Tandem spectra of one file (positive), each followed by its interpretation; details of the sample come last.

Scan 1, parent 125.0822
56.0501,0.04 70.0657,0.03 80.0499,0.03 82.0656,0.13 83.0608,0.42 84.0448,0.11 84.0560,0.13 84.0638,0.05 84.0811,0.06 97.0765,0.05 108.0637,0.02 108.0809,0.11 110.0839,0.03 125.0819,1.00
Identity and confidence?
Small ions: 108.0809 C7H10N+, 97.0765 C5H9N2+, 84.0811 C5H10N+, 84.0448 C4H6NO+, 83.0608 C4H7N2+, 82.0656 C5H8N+, 80.0499 C5H6N+, 70.0657 C4H8N+, 56.0501 C3H6N+. Often a marker: 84.0448 (glutamate or glutamine fragment); isomers are possible. Formula candidates: C5H9N4+, score 0.44. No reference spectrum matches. RT 618 s.

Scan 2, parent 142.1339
56.0503,0.38(C3H6N+ (C4H10N2 lost)) 59.0610,0.54(C2H7N2+ (C5H9N lost)) 59.9309,0.39 70.0657,0.62(C4H8N+ (C3H8N2 lost)) 72.0813,0.26(C4H10N+ (C3H6N2 lost)) 83.0608,0.28(C4H7N2+ (C3H9N lost)) 84.0812,0.68(C5H10N+ (C2H6N2 lost)) 100.0509,0.82 100.0871,0.68(C4H10N3+ (C3H6 lost)) 111.0919,0.36(C6H11N2+ (CH5N lost)) 112.0870,0.55(C5H10N3+ (C2H6 lost)) 118.9675,1.00 125.1071,0.57(C7H13N2+ (NH3 lost)) 142.1339,0.65(C7H16N3+ precursor)
Best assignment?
Ion formula C7H16N3+; adduct and structure open. Estimated probability 0.99. RT 625 s.

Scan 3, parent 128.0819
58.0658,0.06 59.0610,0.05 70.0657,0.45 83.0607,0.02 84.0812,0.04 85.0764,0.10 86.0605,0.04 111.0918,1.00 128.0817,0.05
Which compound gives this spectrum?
Ion formula probably C5H10N3O+. Much of the strong signal is not assigned to this ion. RT 621 s.

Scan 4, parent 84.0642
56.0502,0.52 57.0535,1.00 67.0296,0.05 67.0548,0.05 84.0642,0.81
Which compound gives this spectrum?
Neutral losses: HCN to 57.0535. Formula: undetermined. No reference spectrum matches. RT 635 s.

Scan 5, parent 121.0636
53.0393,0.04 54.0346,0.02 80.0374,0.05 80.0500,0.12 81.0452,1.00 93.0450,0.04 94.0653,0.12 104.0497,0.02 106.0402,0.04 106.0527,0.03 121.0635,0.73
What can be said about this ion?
Small ions: 81.0452 C4H5N2+, 80.0500 C5H6N+. Formula: undetermined. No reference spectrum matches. RT 643 s.

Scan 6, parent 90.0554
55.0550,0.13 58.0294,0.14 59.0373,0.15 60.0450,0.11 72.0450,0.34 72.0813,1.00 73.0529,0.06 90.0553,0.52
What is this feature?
Ion formula probably C3H8NO2+. RT 639 s.

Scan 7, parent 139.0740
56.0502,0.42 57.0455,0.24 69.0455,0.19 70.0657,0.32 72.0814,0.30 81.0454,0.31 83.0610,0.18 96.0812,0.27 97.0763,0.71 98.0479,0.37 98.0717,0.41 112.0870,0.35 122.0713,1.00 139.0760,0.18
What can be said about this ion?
Small ions: 122.0713 C6H8N3+, 97.0763 C5H9N2+, 83.0610 C4H7N2+, 81.0454 C4H5N2+, 72.0814 C4H10N+, 70.0657 C4H8N+, 69.0455 C3H5N2+. Often a marker: 70.0657 (proline immonium); isomers are possible. Formula: undetermined. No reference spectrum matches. RT 626 s.

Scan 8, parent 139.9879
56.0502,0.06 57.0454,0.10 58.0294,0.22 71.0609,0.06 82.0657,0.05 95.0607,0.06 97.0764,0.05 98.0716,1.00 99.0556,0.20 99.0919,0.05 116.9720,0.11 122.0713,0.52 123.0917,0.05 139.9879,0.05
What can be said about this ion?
Formula: undetermined. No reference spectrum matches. RT 625 s.

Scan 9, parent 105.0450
54.0345,0.03 55.0185,0.30 64.0188,1.00(C4H2N+ (C2H3N lost)) 74.0153,0.02 78.0344,0.03 105.0449,0.67(C6H5N2+ precursor)
Identity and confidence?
Ion formula probably C6H5N2+. A better scan would help confirm this. Estimated probability 0.89. RT 623 s.

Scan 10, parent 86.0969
55.0185,0.07 57.0580,0.05 58.0658,0.54(C3H8N+ (C2H4 lost)) 59.0691,0.05 68.0500,0.07 69.0341,0.03 69.0453,0.03 69.0534,0.12 69.0579,0.13 69.0704,0.22(C5H9+ (NH3 lost)) 70.0657,0.03(C4H8N+ (CH4 lost)) 71.0609,0.10 71.0736,0.06 86.0968,1.00(C5H12N+ precursor)
Identity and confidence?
C5H12N+; most likely C5H11N as [M+H]+. No structure assigned. Estimated probability 0.78. RT 616 s.

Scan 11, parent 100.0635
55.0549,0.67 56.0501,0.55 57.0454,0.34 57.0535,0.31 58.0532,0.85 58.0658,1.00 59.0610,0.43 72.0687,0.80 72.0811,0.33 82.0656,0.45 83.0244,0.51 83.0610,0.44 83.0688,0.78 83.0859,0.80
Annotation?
Neutral losses: CO to 72.0687, C2H2O to 58.0532. Small ions: 83.0610 C4H7N2+, 59.0610 C2H7N2+, 58.0658 C3H8N+, 57.0454 C2H5N2+, 56.0501 C3H6N+, 55.0549 C4H7+. Formula: undetermined. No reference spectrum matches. RT 626 s.

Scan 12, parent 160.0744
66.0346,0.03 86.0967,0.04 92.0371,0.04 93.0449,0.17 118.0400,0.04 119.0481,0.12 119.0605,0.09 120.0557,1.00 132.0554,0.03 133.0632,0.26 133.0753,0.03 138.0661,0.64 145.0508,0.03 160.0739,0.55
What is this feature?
Neutral losses: HCN to 133.0632. Small ions: 120.0557 C6H6N3+, 119.0605 C7H7N2+, 93.0449 C5H5N2+. Formula: undetermined. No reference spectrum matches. RT 621 s.

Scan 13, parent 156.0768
56.0501,0.08(C3H6N+ (C3H4N2O2 lost)) 58.0658,0.08(C3H8N+ (C3H2N2O2 lost)) 69.0453,0.61(C3H5N2+ (C3H5NO2 lost)) 70.0656,0.12(C4H8N+ (C2H2N2O2 lost)) 97.0764,0.15(C5H9N2+ (CHNO2 lost)) 98.0478,0.29 98.0968,0.22 110.0714,1.00(C5H8N3+ (CH2O2 lost)) 111.0917,0.10 112.0870,0.08(C5H10N3+ (CO2 lost)) 114.0665,0.12(C4H8N3O+ (C2H2O lost)) 139.0740,0.23(C6H9N3O+•) 139.1228,0.11 156.0803,0.24
What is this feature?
C6H10N3O2+; most likely C6H9N3O2 as [M+H]+. No structure assigned. Estimated probability 0.86. RT 633 s.
Ranked candidates for C6H9N3O2 [M+H]+: histidine, NC(Cc1c[nH]cn1)C(=O)O (0.13); 3-(1-Pyrazolyl)-alanine, NC(Cn1cccn1)C(=O)O (0.07); 2-(pyrazol-1-ylamino)propanoic acid, CC(Nn1cccn1)C(=O)O (0.07); none of these (0.73)

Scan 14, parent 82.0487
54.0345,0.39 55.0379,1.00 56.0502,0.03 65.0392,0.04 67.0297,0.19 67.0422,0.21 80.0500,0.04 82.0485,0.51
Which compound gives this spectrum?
Neutral losses: HCN to 55.0379. Formula: undetermined. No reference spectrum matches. RT 617 s.

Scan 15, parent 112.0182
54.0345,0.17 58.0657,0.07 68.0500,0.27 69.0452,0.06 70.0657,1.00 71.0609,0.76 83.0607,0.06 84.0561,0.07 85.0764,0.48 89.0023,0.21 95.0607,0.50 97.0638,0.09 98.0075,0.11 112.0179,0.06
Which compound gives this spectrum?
Formula: undetermined. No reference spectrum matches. RT 616 s.

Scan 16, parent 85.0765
56.0502,0.04(C3H6N+ (CH3N lost)) 57.0455,0.05(C2H5N2+ (C2H4 lost)) 58.0658,0.17(C3H8N+ (HCN lost)) 68.0501,0.26(C4H6N+ (NH3 lost)) 85.0764,1.00(C4H9N2+ precursor)
Identity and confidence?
C4H9N2+; most likely C4H8N2 as [M+H]+. No structure assigned. Estimated probability 0.71. RT 618 s.
Ranked candidates for C4H8N2 [M+H]+: 4-aminobutanenitrile, N#CCCCN (0.06); 2-methylpropane-1,3-diimine, CC(C=N)C=N (0.04); none of these (0.90)

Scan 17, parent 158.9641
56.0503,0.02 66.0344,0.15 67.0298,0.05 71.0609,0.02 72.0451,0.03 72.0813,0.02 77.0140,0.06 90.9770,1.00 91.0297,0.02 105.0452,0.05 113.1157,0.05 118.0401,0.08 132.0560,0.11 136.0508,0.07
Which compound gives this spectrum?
Formula: undetermined. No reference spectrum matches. RT 637 s.

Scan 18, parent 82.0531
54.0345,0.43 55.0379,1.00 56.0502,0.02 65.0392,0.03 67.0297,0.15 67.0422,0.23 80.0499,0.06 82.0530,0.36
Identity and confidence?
Small ions: 67.0297 C3H3N2+, 54.0345 C3H4N+. Formula: undetermined. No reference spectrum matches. RT 643 s.

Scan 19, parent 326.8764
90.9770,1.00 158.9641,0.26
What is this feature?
Reads as salt cluster ion (C2H4O4Cl2F3Na3K+). Estimated probability 0.95. RT 637 s.

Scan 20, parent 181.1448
70.0657,0.21(C4H8N+ (C5H9N3 lost)) 97.0764,0.32(C5H9N2+ (C4H8N2 lost)) 98.0716,0.21(C4H8N3+ (C5H9N lost)) 99.0556,1.00 110.0716,0.17(C5H8N3+ (C4H9N lost)) 112.0871,0.20(C5H10N3+ (C4H7N lost)) 116.9720,0.66 122.0711,0.24(C6H8N3+ (C3H9N lost)) 123.0918,0.34(C7H11N2+ (C2H6N2 lost)) 138.1023,0.27(C7H12N3+ (C2H5N lost)) 139.0973,0.34(C6H11N4+ (C3H6 lost)) 139.9878,0.50 164.1178,0.32(C9H14N3+ (NH3 lost)) 181.1443,0.56(C9H17N4+ precursor)
Annotation?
Ion formula probably C9H17N4+. Estimated probability 0.68. RT 632 s.

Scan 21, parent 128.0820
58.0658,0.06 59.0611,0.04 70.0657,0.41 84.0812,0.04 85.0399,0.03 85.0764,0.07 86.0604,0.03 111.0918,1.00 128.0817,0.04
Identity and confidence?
Ion formula probably C5H10N3O+. Much of the strong signal is not assigned to this ion. RT 644 s.

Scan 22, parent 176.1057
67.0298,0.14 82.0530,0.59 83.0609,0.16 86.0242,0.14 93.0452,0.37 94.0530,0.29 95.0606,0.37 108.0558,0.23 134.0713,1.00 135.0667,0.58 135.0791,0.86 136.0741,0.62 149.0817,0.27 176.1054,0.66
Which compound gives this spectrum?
Small ions: 134.0713 C7H8N3+, 108.0558 C5H6N3+. Formula: undetermined. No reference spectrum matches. RT 626 s.

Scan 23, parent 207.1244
56.0502,0.25(C3H6N+ (C7H9N3O lost)) 73.0653,0.39(C4H9O+ (C6H6N4 lost)) 83.0608,0.55(C4H7N2+ (C6H8N2O lost)) 95.0606,0.27(C5H7N2+ (C5H8N2O lost)) 115.9643,0.28 124.0869,0.62(C6H10N3+ (C4H5NO lost)) 137.0821,0.52(C6H9N4+ (C4H6O lost)) 148.0867,0.71(C8H10N3+ (C2H5NO lost)) 161.0819,0.12(C8H9N4+ (C2H6O lost)) 164.1177,0.18(C9H14N3+ (HNCO lost)) 165.1132,1.00(C8H13N4+ (C2H2O lost)) 166.0974,0.29(C8H12N3O+ (C2H3N lost)) 179.0925,0.21(C8H11N4O+ (C2H4 lost)) 207.1233,0.63(C10H15N4O+ precursor)
Best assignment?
C10H15N4O+; most likely C10H14N4O as [M+H]+. No structure assigned. A better scan would help confirm this. Estimated probability 0.75. RT 627 s.

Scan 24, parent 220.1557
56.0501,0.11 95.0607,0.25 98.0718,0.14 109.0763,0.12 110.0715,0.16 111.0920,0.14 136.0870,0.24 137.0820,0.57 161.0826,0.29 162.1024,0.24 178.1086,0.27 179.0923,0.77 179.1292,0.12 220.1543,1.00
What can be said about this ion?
Neutral losses: C3H6 to 178.1086, C3H9N to 161.0826. Small ions: 162.1024 C9H12N3+, 161.0826 C8H9N4+, 136.0870 C7H10N3+, 111.0920 C6H11N2+, 110.0715 C5H8N3+, 109.0763 C6H9N2+, 95.0607 C5H7N2+, 56.0501 C3H6N+. Often a marker: 110.0715 (histidine immonium); isomers are possible. Formula: undetermined. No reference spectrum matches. RT 628 s.

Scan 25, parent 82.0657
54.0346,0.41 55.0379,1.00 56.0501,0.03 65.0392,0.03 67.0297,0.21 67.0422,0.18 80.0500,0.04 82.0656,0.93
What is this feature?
C5H8N+; most likely C5H7N as [M+H]+. No structure assigned. RT 631 s.

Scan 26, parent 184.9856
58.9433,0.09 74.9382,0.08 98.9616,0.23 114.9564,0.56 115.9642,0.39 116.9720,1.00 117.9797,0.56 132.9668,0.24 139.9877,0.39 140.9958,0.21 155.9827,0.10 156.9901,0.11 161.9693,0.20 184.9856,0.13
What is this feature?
Likely inorganic or metal-containing ion. Estimated probability 0.80. RT 641 s.

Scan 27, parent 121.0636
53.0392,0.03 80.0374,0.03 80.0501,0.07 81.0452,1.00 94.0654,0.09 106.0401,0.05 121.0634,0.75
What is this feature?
Small ions: 106.0401 C5H4N3+, 81.0452 C4H5N2+, 80.0501 C5H6N+. Formula: undetermined. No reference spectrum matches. RT 621 s.

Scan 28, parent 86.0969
55.0186,0.08 57.0580,0.05 58.0658,0.56(C3H8N+ (C2H4 lost)) 59.0691,0.05 68.0501,0.07 69.0341,0.04 69.0454,0.04 69.0534,0.13 69.0578,0.17 69.0704,0.24(C5H9+ (NH3 lost)) 70.0656,0.07(C4H8N+ (CH4 lost)) 71.0610,0.11 71.0736,0.06 86.0968,1.00(C5H12N+ precursor)
Which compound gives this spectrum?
C5H12N+; most likely C5H11N as [M+H]+. No structure assigned. Likely class: Organonitrogen compounds. Estimated probability 0.78. RT 639 s.
Ranked candidates for C5H11N [M+H]+: pentan-3-imine, CCC(=N)CC (0.06); pentan-2-imine, CCCC(C)=N (0.04); none of these (0.90)

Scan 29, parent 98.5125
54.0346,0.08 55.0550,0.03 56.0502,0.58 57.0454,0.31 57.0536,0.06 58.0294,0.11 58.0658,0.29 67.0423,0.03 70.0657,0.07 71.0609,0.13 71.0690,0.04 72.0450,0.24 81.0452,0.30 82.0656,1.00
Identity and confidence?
Formula: undetermined. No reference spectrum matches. RT 641 s.

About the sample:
MS platform: Q Exactive Plus
Run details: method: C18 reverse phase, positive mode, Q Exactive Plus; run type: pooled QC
Dataset: Universtiy of Oklahoma USA soils 2019
